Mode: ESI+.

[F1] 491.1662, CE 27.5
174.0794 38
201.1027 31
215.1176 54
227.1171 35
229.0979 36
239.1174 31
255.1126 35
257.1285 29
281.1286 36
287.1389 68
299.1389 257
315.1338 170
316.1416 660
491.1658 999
Reads as metal adduct ion.

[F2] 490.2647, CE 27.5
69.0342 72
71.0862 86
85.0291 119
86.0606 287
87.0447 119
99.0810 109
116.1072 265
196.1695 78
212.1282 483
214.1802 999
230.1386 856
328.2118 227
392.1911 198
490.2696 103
Ion formula probably C23H40NO10+.
Assigned peaks: m/z 490.2696 C23H40NO10+ precursor; m/z 392.1911 C17H30NO9+ loss of C6H10O; m/z 328.2118 C17H30NO5+; m/z 230.1386 C11H20NO4+; m/z 214.1802 C12H24NO2+; m/z 212.1282 C11H18NO3+; m/z 196.1695 C12H22NO+; m/z 116.1072 C6H14NO+; m/z 99.0810 C6H11O+; m/z 87.0447 C4H7O2+; m/z 86.0606 C4H8NO+; m/z 85.0291 C4H5O2+; m/z 71.0862 C5H11+; m/z 69.0342 C4H5O+

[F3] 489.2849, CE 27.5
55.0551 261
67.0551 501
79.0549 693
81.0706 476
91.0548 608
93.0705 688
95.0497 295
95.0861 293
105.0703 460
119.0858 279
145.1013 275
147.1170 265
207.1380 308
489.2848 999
Ion formula probably C28H41O7+.
Assigned peaks: m/z 489.2848 C28H41O7+ precursor; m/z 207.1380 C13H19O2+; m/z 147.1170 C11H15+; m/z 145.1013 C11H13+; m/z 119.0858 C9H11+; m/z 105.0703 C8H9+; m/z 95.0861 C7H11+; m/z 95.0497 C6H7O+; m/z 93.0705 C7H9+; m/z 91.0548 C7H7+; m/z 81.0706 C6H9+; m/z 79.0549 C6H7+; m/z 67.0551 C5H7+; m/z 55.0551 C4H7+

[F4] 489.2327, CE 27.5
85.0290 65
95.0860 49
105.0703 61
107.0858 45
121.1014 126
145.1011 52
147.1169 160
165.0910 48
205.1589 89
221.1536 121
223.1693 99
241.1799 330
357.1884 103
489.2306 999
Ranked ion formulas (unconfirmed): C23H37O11+ (score 0.88, explains 90%). Assuming C23H37O11+: fragments: 241.1799 C14H25O3+, 223.1693 C14H23O2+, 221.1536 C14H21O2+, 205.1589 C14H21O+, 165.0910 C10H13O2+, 147.1169 C11H15+, 145.1011 C11H13+, 121.1014 C9H13+, 107.0858 C8H11+, 105.0703 C8H9+, 95.0860 C7H11+, 85.0290 C4H5O2+.

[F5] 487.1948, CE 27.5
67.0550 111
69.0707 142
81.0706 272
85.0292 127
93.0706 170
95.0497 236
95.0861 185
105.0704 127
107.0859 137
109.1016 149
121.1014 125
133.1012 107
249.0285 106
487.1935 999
Fragments with one fitting formula: 133.1012 C10H13+, 121.1014 C9H13+, 109.1016 C8H13+, 107.0859 C8H11+, 105.0704 C8H9+, 95.0861 C7H11+, 95.0497 C6H7O+, 93.0706 C7H9+, 85.0292 C4H5O2+, 81.0706 C6H9+, 67.0550 C5H7+.

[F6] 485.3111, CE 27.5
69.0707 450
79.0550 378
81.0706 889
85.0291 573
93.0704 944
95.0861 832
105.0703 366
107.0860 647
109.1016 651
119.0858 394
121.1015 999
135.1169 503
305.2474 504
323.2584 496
Ion formula probably C26H45O8+.
Assigned peaks: m/z 323.2584 C20H35O3+; m/z 305.2474 C20H33O2+; m/z 135.1169 C10H15+; m/z 121.1015 C9H13+; m/z 119.0858 C9H11+; m/z 109.1016 C8H13+; m/z 107.0860 C8H11+; m/z 105.0703 C8H9+; m/z 95.0861 C7H11+; m/z 93.0704 C7H9+; m/z 85.0291 C4H5O2+; m/z 81.0706 C6H9+; m/z 79.0550 C6H7+; m/z 69.0707 C5H9+

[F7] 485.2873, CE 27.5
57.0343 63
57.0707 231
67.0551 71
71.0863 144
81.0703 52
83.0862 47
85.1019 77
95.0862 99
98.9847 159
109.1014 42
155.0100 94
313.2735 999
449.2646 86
Tentatively the lipid LPG 16:0 (C22H45O9P, [M+H]+).
Assigned peaks: m/z 313.2735 C19H37O3+; m/z 155.0100 C3H8O5P+; m/z 109.1014 C8H13+; m/z 98.9847 H4O4P+; m/z 95.0862 C7H11+; m/z 85.1019 C6H13+; m/z 83.0862 C6H11+; m/z 81.0703 C6H9+; m/z 71.0863 C5H11+; m/z 67.0551 C5H7+; m/z 57.0707 C4H9+; m/z 57.0343 C3H5O+

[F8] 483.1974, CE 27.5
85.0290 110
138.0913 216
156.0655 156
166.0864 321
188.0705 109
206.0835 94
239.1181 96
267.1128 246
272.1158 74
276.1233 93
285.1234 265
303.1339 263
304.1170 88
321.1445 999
Likely formula C22H30N2O10 ([M+H]+, ion C22H31N2O10+).
Assigned peaks: m/z 321.1445 C16H21N2O5+; m/z 303.1339 C16H19N2O4+; m/z 285.1234 C16H17N2O3+; m/z 276.1233 C15H18NO4+; m/z 239.1181 C15H15N2O+; m/z 188.0705 C11H10NO2+; m/z 166.0864 C9H12NO2+; m/z 156.0655 C7H10NO3+; m/z 138.0913 C8H12NO+; m/z 85.0290 C4H5O2+

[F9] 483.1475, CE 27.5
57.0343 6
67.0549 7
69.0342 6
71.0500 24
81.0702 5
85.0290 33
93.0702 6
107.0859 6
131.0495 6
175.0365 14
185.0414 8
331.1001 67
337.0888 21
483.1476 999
Fragments with one fitting formula: 107.0859 C8H11+, 93.0702 C7H9+, 85.0290 C4H5O2+, 81.0702 C6H9+, 69.0342 C4H5O+, 67.0549 C5H7+.

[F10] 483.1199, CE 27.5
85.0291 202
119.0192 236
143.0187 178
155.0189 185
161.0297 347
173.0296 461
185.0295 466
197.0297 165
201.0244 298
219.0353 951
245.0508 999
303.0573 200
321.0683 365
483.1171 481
Mass differences fit C6H10O5 to 321.0683, C6H12O6 to 303.0573. Fragments with one fitting formula: 85.0291 C4H5O2+. Ranked ion formulas (unconfirmed): C22H24N2NaO7S+ (score 0.14, explains 92%).

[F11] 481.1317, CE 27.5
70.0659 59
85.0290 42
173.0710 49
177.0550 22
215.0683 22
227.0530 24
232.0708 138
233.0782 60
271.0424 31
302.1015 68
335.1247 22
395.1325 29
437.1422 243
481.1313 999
Mass differences fit CO2 to 437.1422, C3H2O3 to 395.1325. Fragments with one fitting formula: 85.0290 C4H5O2+, 70.0659 C4H8N+. Possible markers: 70.0659 (proline immonium).

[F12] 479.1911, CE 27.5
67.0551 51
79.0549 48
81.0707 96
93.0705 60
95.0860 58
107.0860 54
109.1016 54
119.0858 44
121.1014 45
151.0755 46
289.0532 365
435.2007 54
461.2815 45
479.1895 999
Ion formula probably C24H31O10+.
Assigned peaks: m/z 479.1895 C24H31O10+ precursor; m/z 435.2007 C23H31O8+ loss of CO2; m/z 151.0755 C9H11O2+; m/z 121.1014 C9H13+; m/z 119.0858 C9H11+; m/z 109.1016 C8H13+; m/z 107.0860 C8H11+; m/z 95.0860 C7H11+; m/z 93.0705 C7H9+; m/z 81.0707 C6H9+; m/z 79.0549 C6H7+; m/z 67.0551 C5H7+

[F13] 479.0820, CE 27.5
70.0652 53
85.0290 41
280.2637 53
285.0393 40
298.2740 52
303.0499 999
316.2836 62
Tentatively O=C(O)C1OC(Oc2cc(O)c3c(=O)cc(-c4ccc(O)c(O)c4)oc3c2O)C(O)C(O)C1O or a related isomer (C21H18O13, [M+H]+). Likely class: Flavonoids.
Assigned peaks: m/z 303.0499 C15H11O7+; m/z 285.0393 C15H9O6+; m/z 85.0290 C4H5O2+

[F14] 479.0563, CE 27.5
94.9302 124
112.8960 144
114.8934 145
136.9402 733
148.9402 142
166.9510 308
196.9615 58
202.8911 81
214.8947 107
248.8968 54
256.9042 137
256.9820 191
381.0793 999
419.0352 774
Reads as inorganic or metal-containing ion.

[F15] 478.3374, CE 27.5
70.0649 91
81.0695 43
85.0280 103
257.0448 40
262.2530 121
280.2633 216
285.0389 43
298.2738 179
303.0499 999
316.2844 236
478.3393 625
Mass differences fit C6H10O5 to 316.2844, C6H12O6 to 298.2738. Fragments with one fitting formula: 70.0649 C4H8N+.

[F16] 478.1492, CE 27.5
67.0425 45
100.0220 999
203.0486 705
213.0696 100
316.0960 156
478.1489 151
Mass differences fit C6H10O5 to 316.0960. Ranked ion formulas (unconfirmed): C18H28N3O10S+ (score 0.56, explains 93%). Assuming C18H28N3O10S+: fragments: 316.0960 C12H18N3O5S+, 203.0486 C7H11N2O3S+, 100.0220 C4H6NS+.

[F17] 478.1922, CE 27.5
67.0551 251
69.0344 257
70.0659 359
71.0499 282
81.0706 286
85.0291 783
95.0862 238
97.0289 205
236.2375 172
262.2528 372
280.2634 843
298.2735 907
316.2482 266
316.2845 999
Ion formula probably C20H32NO12+.
Assigned peaks: m/z 97.0289 C5H5O2+; m/z 95.0862 C7H11+; m/z 85.0291 C4H5O2+; m/z 81.0706 C6H9+; m/z 71.0499 C4H7O+; m/z 69.0344 C4H5O+; m/z 67.0551 C5H7+

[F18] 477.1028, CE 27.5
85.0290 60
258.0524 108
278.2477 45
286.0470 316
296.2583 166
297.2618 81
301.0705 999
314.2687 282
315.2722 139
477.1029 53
Tentatively Chrysoeriol glucuronide, COc1cc(-c2cc(=O)c3c(O)cc(OC4OC(C(=O)O)C(O)C(O)C4O)cc3o2)ccc1O or a related isomer (C22H20O12, [M+H]+). Likely class: Flavonoids.
Ranked candidates for C22H20O12 [M+H]+: Chrysoeriol glucuronide, COc1cc(-c2cc(=O)c3c(O)cc(OC4OC(C(=O)O)C(O)C(O)C4O)cc3o2)ccc1O (0.26); Diosmetin 7-glucuronide, COc1ccc(-c2cc(=O)c3c(O)cc(OC4OC(C(=O)O)C(O)C(O)C4O)cc3o2)cc1O (0.17); not listed (0.57)
Assigned peaks: m/z 477.1029 C22H21O12+ precursor; m/z 301.0705 C16H13O6+; m/z 286.0470 C15H10O6+•; m/z 258.0524 C14H10O5+•; m/z 85.0290 C4H5O2+

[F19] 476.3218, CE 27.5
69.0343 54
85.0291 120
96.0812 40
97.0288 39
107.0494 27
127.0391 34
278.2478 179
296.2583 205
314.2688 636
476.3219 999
Likely formula C24H45NO8 ([M+H]+, ion C24H46NO8+).
Assigned peaks: m/z 476.3219 C24H46NO8+ precursor; m/z 314.2688 C18H36NO3+; m/z 296.2583 C18H34NO2+; m/z 278.2478 C18H32NO+; m/z 127.0391 C6H7O3+; m/z 107.0494 C7H7O+; m/z 97.0288 C5H5O2+; m/z 96.0812 C6H10N+; m/z 85.0291 C4H5O2+; m/z 69.0343 C4H5O+

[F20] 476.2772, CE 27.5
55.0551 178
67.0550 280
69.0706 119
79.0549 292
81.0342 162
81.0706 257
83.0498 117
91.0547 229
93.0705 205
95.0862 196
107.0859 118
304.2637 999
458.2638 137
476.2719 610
Ranked ion formulas (unconfirmed): C23H43NO7P+ (score 0.87, explains 87%). If right, neutral C23H42NO7P, [M+H]+. Assuming C23H43NO7P+: fragment formulas: 304.2637 C20H34NO+, 107.0859 C8H11+, 95.0862 C7H11+, 93.0705 C7H9+, 91.0547 C7H7+, 83.0498 C5H7O+, 81.0706 C6H9+, 81.0342 C5H5O+, 79.0549 C6H7+, 69.0706 C5H9+, 67.0550 C5H7+, 55.0551 C4H7+.

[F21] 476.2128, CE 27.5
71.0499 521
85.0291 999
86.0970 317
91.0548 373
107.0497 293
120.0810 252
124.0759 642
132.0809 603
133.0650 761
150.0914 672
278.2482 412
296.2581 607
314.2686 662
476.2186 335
Ion formula probably C21H34NO11+.
Assigned peaks: m/z 476.2186 C21H34NO11+ precursor; m/z 150.0914 C9H12NO+; m/z 133.0650 C9H9O+; m/z 107.0497 C7H7O+; m/z 91.0548 C7H7+; m/z 85.0291 C4H5O2+; m/z 71.0499 C4H7O+

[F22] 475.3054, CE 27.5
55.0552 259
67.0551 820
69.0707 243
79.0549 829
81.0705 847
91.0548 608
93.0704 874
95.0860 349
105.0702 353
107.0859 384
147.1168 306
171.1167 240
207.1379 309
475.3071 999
Ion formula probably C28H43O6+.
Assigned peaks: m/z 475.3071 C28H43O6+ precursor; m/z 207.1379 C13H19O2+; m/z 171.1167 C13H15+; m/z 147.1168 C11H15+; m/z 107.0859 C8H11+; m/z 105.0702 C8H9+; m/z 95.0860 C7H11+; m/z 93.0704 C7H9+; m/z 91.0548 C7H7+; m/z 81.0705 C6H9+; m/z 79.0549 C6H7+; m/z 69.0707 C5H9+; m/z 67.0551 C5H7+; m/z 55.0552 C4H7+

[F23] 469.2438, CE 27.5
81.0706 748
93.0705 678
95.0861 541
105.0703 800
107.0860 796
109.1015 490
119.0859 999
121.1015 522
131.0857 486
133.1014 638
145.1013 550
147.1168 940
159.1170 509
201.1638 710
Likely formula C24H36O9 ([M+H]+, ion C24H37O9+).
Assigned peaks: m/z 201.1638 C15H21+; m/z 159.1170 C12H15+; m/z 147.1168 C11H15+; m/z 145.1013 C11H13+; m/z 133.1014 C10H13+; m/z 131.0857 C10H11+; m/z 121.1015 C9H13+; m/z 119.0859 C9H11+; m/z 109.1015 C8H13+; m/z 107.0860 C8H11+; m/z 105.0703 C8H9+; m/z 95.0861 C7H11+; m/z 93.0705 C7H9+; m/z 81.0706 C6H9+

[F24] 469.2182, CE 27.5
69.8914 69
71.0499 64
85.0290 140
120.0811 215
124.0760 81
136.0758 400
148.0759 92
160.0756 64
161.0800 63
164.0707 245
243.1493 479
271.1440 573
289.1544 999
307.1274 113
Ion formula probably C22H33N2O9+.
Assigned peaks: m/z 289.1544 C16H21N2O3+; m/z 271.1440 C16H19N2O2+; m/z 243.1493 C15H19N2O+; m/z 164.0707 C9H10NO2+; m/z 160.0756 C10H10NO+; m/z 148.0759 C9H10NO+; m/z 136.0758 C8H10NO+; m/z 124.0760 C7H10NO+; m/z 120.0811 C8H10N+; m/z 85.0290 C4H5O2+; m/z 71.0499 C4H7O+

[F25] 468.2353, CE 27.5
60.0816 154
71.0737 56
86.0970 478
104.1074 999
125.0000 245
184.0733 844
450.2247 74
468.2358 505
Tentatively the lipid LPC 12:2;O2 (C20H38NO9P, [M+H]+).
Assigned peaks: m/z 468.2358 C20H39NO9P+ precursor; m/z 450.2247 C20H37NO8P+ loss of H2O; m/z 184.0733 C5H15NO4P+; m/z 125.0000 C2H6O4P+; m/z 104.1074 C5H14NO+; m/z 86.0970 C5H12N+; m/z 60.0816 C3H10N+

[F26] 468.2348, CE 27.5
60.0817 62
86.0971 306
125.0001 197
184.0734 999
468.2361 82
Tentatively the lipid LPC 12:2;O2 (C20H38NO9P, [M+H]+).
Assigned peaks: m/z 468.2361 C20H39NO9P+ precursor; m/z 184.0734 C5H15NO4P+; m/z 125.0001 C2H6O4P+; m/z 86.0971 C5H12N+; m/z 60.0817 C3H10N+

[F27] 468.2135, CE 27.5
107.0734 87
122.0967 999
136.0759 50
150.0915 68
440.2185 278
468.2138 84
Ion formula probably C25H30N3O6+.
Assigned peaks: m/z 468.2138 C25H30N3O6+ precursor; m/z 440.2185 C24H30N3O5+ loss of CO; m/z 150.0915 C9H12NO+; m/z 136.0759 C8H10NO+; m/z 122.0967 C8H12N+

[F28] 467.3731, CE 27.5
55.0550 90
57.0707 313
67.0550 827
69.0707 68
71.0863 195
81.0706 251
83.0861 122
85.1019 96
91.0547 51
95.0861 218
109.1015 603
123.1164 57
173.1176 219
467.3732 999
Ion formula probably C28H51O5+.
Assigned peaks: m/z 467.3732 C28H51O5+ precursor; m/z 173.1176 C9H17O3+; m/z 123.1164 C9H15+; m/z 109.1015 C8H13+; m/z 95.0861 C7H11+; m/z 91.0547 C7H7+; m/z 85.1019 C6H13+; m/z 83.0861 C6H11+; m/z 81.0706 C6H9+; m/z 71.0863 C5H11+; m/z 69.0707 C5H9+; m/z 67.0550 C5H7+; m/z 57.0707 C4H9+; m/z 55.0550 C4H7+

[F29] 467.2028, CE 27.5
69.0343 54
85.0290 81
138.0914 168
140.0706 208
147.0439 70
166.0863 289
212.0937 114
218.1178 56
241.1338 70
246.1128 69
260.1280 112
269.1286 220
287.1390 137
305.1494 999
Ion formula probably C22H31N2O9+.
Assigned peaks: m/z 305.1494 C16H21N2O4+; m/z 287.1390 C16H19N2O3+; m/z 269.1286 C16H17N2O2+; m/z 260.1280 C15H18NO3+; m/z 246.1128 C14H16NO3+; m/z 241.1338 C15H17N2O+; m/z 218.1178 C13H16NO2+; m/z 166.0863 C9H12NO2+; m/z 147.0439 C9H7O2+; m/z 140.0706 C7H10NO2+; m/z 138.0914 C8H12NO+; m/z 85.0290 C4H5O2+; m/z 69.0343 C4H5O+

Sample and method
Species named by the depositors: Causonis japonica
Mass spectrometer: Q Exactive
Title: Reference metabolome of Causonis japonica, several tissues, redundant spectra removed
